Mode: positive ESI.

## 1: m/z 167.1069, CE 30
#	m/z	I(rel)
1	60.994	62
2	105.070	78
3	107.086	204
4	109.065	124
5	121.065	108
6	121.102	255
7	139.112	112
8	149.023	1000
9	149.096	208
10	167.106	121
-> The ion is C10H15O2+. The spectrum may be mixed. RT = 5.0 min

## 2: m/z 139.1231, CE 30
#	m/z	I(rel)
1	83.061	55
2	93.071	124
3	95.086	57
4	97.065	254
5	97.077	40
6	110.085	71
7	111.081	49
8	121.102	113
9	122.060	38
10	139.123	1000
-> C8H15N2+; most likely C8H14N2 as [M+H]+. No structure assigned. The spectrum may be mixed. RT = 5.0 min

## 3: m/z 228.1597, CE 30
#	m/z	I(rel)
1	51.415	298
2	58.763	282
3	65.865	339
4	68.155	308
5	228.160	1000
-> Tentative composition C12H22NO3+. This scan alone may not settle the call. The spectrum may be mixed. RT = 5.0 min

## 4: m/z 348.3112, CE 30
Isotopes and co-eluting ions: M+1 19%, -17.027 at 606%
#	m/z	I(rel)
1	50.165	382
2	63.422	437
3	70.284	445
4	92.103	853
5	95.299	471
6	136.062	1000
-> The ion is C19H42NO4+. This ion alone may not settle the call. Some main peaks are unassigned, so the spectrum may be mixed. RT = 4.9 min

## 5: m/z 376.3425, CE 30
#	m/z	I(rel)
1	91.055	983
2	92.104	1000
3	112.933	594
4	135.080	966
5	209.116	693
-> The ion is C21H46NO4+. This scan alone may not settle the call. Some main peaks are unassigned, so the spectrum may be mixed. The spectrum may be mixed. RT = 4.9 min

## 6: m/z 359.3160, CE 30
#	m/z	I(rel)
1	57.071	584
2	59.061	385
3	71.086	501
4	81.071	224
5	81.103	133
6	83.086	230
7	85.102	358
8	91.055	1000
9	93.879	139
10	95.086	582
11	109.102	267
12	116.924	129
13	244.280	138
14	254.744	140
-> Probably MG 18:0, C21H42O4, as [M+H]+. The spectrum may be mixed. RT = 4.9 min

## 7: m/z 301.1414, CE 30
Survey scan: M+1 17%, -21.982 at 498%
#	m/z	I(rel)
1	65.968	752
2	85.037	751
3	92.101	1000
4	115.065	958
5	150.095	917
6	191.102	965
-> Tentative composition C16H22NaO4+. This scan alone may not settle the call. Some main peaks are unassigned, so the spectrum may be mixed. RT = 4.9 min

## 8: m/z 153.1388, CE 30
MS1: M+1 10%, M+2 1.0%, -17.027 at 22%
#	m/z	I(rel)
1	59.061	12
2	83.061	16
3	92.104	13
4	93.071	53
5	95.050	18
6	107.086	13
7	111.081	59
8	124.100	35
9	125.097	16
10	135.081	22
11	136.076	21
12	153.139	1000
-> Tentative composition C9H17N2+. RT = 4.9 min

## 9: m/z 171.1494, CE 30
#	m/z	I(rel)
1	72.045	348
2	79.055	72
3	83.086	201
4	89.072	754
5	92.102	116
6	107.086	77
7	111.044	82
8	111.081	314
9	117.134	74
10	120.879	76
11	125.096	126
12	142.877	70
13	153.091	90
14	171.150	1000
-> Tentatively 3-Cyclohexyl-1,1-dimethylurea, CN(C)C(=O)NC1CCCCC1 (C9H18N2O, [M+H]+). The spectrum may be mixed. RT = 4.9 min.
Possible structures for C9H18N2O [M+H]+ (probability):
- 3-Cyclohexyl-1,1-dimethylurea, CN(C)C(=O)NC1CCCCC1 (0.60)
- other (0.40)

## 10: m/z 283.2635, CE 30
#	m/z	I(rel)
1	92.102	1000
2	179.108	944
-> Tentative composition C18H35O2+. This scan alone may not settle the call. The spectrum may be mixed. RT = 4.9 min

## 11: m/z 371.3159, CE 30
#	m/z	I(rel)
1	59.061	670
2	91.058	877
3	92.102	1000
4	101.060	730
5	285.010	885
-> Tentative composition C22H43O4+. This scan alone may not settle the call. Some main peaks are unassigned, so the spectrum may be mixed. The spectrum may be mixed. RT = 4.9 min

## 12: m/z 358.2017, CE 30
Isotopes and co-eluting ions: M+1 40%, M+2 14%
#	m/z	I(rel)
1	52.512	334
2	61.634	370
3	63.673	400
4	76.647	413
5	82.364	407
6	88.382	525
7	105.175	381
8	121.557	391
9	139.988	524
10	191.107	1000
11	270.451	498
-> The ion is C21H28NO4+. This scan alone may not settle the call. Some main peaks are unassigned, so the spectrum may be mixed. RT = 5.0 min

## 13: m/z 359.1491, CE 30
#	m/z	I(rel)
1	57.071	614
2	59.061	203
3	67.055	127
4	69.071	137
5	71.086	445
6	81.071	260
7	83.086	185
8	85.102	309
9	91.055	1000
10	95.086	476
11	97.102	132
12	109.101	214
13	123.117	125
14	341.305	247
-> Tentative composition C20H23O6+. This ion alone may not settle the call. The spectrum may be mixed. RT = 4.9 min

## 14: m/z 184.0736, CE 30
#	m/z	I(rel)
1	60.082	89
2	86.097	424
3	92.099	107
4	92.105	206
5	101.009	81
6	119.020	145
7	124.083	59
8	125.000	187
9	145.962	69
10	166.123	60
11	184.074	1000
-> Precursor loses C3H9N to 125.000, H3PO4 to 86.097. The ion is C5H15NO4P+. The spectrum may be mixed. RT = 4.9 min

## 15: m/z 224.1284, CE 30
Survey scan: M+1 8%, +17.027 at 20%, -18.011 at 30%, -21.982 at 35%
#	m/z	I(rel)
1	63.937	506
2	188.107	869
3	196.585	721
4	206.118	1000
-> Precursor loses H2O to 206.118. Tentative composition C12H18NO3+. RT = 4.9 min

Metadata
Sample origin: Homo sapiens
Instrument: Thermo Q Exactive Orbitrap
Method: positive ion mode, C18 reversed phase
Strain: A375
Material: melanoma cells
Extract: methanol
This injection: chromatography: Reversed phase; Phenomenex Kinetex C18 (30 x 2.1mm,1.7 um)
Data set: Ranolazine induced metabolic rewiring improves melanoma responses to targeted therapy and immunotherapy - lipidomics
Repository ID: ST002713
